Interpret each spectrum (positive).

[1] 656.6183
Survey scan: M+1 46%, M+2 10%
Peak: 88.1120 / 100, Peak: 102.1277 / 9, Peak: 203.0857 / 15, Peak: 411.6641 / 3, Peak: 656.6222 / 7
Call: Best ion formula, uncertain: C40H82NO5+. This scan alone may not settle the call. It comes off at 8.5 min. Energy setting: 21.
Peak assignments: m/z 88.1120 C5H14N+; m/z 102.1277 C6H16N+; m/z 656.6222 precursor

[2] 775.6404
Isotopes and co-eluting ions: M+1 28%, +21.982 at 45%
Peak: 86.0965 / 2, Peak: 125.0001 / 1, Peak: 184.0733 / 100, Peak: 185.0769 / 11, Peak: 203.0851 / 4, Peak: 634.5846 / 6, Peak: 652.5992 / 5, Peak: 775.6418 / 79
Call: Lipid PC O-36:1 (C44H88NO7P, [M+H]+); chains and positions are not fixed. What was isolated is the M+1 isotope of that ion. It comes off at 8.5 min. Energy setting: 21.

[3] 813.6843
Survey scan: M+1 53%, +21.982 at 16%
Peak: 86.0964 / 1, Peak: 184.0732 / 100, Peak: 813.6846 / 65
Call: Likely formula C47H93N2O6P ([M+H]+, ion C47H94N2O6P+). Class: Sphingolipids. It comes off at 8.4 min. Energy setting: 21.
Peak assignments: m/z 184.0732 C5H15NO4P+; m/z 813.6846 precursor

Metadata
Organism or sample type: Homo sapiens; human cytomegalovirus
Acquired on: Thermo Orbitrap Exploris 240
Study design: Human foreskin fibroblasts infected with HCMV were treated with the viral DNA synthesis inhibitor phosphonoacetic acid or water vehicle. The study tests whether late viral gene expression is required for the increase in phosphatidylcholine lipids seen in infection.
Sample: time: 72 hours post infection; strain: primary human foreskin fibroblasts (HFF); dose: 100 ug/mL; method: positive mode, reversed phase C18; treatment: HCMV infection with phosphonoacetic acid; material: cultured primary fibroblast cells
Dataset: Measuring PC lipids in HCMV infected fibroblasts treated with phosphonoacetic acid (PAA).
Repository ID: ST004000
